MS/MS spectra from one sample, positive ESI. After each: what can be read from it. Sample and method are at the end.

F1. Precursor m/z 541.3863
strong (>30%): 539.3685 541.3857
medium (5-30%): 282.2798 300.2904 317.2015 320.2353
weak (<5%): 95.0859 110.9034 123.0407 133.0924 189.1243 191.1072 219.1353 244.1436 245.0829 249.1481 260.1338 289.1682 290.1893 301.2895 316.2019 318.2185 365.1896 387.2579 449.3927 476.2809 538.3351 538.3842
Ion formula probably C34H53O5+. This scan alone may not settle the call. It comes off at 642 s.

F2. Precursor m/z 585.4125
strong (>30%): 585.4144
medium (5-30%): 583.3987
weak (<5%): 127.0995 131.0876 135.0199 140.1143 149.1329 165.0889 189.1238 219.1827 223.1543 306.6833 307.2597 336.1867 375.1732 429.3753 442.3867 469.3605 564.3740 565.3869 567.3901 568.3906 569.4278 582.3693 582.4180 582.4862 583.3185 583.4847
Low-mass fragments fit 149.1329 C11H17+. No confident formula. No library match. It comes off at 642 s.

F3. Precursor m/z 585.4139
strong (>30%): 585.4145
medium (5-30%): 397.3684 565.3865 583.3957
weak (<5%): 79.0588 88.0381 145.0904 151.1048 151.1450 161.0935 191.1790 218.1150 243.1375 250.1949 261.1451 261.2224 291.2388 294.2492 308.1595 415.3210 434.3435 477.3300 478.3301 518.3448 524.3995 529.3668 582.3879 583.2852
Low-mass fragments fit 88.0381 C3H6NO2+. No confident formula. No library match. It comes off at 644 s.

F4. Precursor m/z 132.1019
strong (>30%): 86.0972 [C5H12N+ (CH2O2 lost)] 132.1007 [C6H14NO2+ precursor]
medium (5-30%): 87.1009 100.0139 109.0189 111.0181 120.0252 121.9489
weak (<5%): 122.1606
Tentatively Leucine, CC(C)CC(N)C(=O)O or a related isomer (C6H13NO2, [M+H]+). This scan alone may not settle the call. It comes off at 644 s.
Chance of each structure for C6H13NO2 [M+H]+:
- Leucine, CC(C)CC(N)C(=O)O, p=0.57
- Isoleucine, CCC(C)C(N)C(=O)O, p=0.08
- something else, p=0.35

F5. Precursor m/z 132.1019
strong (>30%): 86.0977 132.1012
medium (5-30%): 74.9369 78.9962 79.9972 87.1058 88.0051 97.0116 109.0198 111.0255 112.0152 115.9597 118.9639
The ion is C6H14NO2+. It comes off at 647 s.

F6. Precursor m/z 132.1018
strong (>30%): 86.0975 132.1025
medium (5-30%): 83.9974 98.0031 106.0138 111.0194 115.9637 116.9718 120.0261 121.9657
The ion is C6H14NO2+. This scan alone may not settle the call. It comes off at 648 s.

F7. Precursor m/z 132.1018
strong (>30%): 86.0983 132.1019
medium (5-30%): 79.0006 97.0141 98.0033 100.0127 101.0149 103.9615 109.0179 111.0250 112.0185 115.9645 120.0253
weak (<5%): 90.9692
The ion is C6H14NO2+. This scan alone may not settle the call. It comes off at 650 s.

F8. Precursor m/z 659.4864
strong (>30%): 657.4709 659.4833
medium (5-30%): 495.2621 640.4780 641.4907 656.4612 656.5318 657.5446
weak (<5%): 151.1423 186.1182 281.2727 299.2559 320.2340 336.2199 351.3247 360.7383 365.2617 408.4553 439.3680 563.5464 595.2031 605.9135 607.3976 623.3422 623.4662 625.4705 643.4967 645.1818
Ion formula probably C40H67O7+. It comes off at 652 s.

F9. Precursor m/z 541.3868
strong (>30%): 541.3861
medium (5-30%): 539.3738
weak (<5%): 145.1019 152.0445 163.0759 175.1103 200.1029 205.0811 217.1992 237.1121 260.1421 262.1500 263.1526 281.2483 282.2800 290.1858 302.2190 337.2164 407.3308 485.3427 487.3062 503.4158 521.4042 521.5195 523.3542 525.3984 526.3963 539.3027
Ion formula probably C32H54NaO5+. Another ion of the same compound would help confirm this. It comes off at 674 s.

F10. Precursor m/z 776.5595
strong (>30%): 146.9812 184.0733 [C5H15NO4P+] 385.2738 [C25H37O3+] 389.3056 [C25H41O3+] 597.4822 721.4779 776.5553 [C45H79NO7P+ precursor]
medium (5-30%): 86.0965 [C5H12N+] 121.1018 [C9H13+] 135.1149 185.0750 294.3184 307.2986 [C21H39O+] 386.2760 390.3040 392.2940 393.2999 575.5026 [C37H67O4+] 576.5144 598.4848 631.5687 632.5624 [C40H74NO4+] 635.5657 722.4923 772.5897 773.5604 774.5232 774.5982
Ion formula probably C45H79NO7P+. It comes off at 681 s.

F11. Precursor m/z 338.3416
strong (>30%): 338.3417 [C22H44NO+ precursor]
medium (5-30%): 83.0858 [C6H11+] 97.1013 [C7H13+] 109.1001 [C8H13+] 303.3023 [C22H39+ (H2O + NH3 lost)] 321.3170
weak (<5%): 85.1049 95.0862 [C7H11+] 97.0631 100.0783 111.1179 114.0918 [C6H12NO+] 121.1010 [C9H13+] 125.0977 128.1063 [C7H14NO+] 135.1177 137.1333 142.1220 [C8H16NO+] 149.1327 [C11H17+] 156.1387 [C9H18NO+] 167.1439 170.1575 177.1595 212.1992 [C13H26NO+] 219.2081 226.2167 [C14H28NO+] 282.2761 322.3178
A weak lead: FA 22:1 amide, C22H43NO, [M+H]+. It comes off at 688 s.

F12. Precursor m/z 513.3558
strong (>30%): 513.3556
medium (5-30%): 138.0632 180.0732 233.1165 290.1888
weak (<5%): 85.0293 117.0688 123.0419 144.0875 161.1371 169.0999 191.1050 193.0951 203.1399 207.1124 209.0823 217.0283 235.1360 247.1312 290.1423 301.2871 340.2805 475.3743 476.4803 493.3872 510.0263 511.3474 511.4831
Low-mass fragments fit 85.0293 C4H5O2+. No confident formula. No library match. It comes off at 695 s.

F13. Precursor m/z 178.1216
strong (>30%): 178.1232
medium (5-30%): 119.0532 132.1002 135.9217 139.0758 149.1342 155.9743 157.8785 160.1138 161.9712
The ion is C11H16NO+. This scan alone may not settle the call. It comes off at 697 s.

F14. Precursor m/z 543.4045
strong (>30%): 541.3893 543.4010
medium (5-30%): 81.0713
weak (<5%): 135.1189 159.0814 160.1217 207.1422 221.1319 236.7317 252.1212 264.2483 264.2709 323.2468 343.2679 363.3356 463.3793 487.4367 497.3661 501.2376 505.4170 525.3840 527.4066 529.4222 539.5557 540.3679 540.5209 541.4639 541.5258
Ion formula probably C34H55O5+. It comes off at 698 s.

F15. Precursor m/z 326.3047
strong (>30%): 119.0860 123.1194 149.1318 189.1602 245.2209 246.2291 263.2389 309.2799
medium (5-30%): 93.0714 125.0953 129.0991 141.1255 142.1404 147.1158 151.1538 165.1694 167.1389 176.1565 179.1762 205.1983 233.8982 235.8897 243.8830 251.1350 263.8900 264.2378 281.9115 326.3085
The ion is C20H40NO2+. Some main peaks are unassigned, so the spectrum may be mixed. It comes off at 701 s.

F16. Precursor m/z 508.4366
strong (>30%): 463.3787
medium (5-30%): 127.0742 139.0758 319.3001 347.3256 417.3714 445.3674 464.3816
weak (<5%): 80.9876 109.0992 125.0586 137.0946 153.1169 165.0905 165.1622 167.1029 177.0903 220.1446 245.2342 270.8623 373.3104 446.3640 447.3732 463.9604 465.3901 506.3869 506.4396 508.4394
Losses from the precursor: C2H7N to 463.3787. Candidate ion formulas, none certain: C31H58NO4+, score 0.67. Assuming C31H58NO4+: peaks explained: 463.3787 C29H51O4+, 445.3674 C29H49O3+, 417.3714 C28H49O2+, 319.3001 C22H39O+, 139.0758 C8H11O2+, 127.0742 C7H11O2+, 125.0586 C7H9O2+. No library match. It comes off at 712 s.

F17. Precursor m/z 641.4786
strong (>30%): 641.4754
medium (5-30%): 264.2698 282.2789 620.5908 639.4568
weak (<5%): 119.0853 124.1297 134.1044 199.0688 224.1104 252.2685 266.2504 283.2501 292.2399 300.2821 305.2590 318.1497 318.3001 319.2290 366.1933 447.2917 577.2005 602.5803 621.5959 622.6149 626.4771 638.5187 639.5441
Ion formula probably C40H65O6+. This scan alone may not settle the call. It comes off at 721 s.

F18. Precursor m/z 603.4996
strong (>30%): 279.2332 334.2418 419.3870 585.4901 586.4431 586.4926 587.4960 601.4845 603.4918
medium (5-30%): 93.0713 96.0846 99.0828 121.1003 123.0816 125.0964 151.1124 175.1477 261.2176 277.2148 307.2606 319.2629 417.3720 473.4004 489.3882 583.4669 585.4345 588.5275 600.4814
Ion formula probably C38H67O5+. It comes off at 732 s.

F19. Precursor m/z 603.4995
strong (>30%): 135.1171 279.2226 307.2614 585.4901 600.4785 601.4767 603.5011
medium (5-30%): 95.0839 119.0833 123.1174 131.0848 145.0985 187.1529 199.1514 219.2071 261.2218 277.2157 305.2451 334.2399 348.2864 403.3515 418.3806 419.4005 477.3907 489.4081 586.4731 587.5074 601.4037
Ion formula probably C38H67O5+. It comes off at 733 s.

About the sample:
Organism or sample type: Mus musculus
Instrument: maXis
Preparation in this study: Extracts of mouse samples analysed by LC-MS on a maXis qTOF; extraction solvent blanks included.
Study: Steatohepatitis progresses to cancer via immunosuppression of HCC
Keywords: HCC, NAFLD, NASH
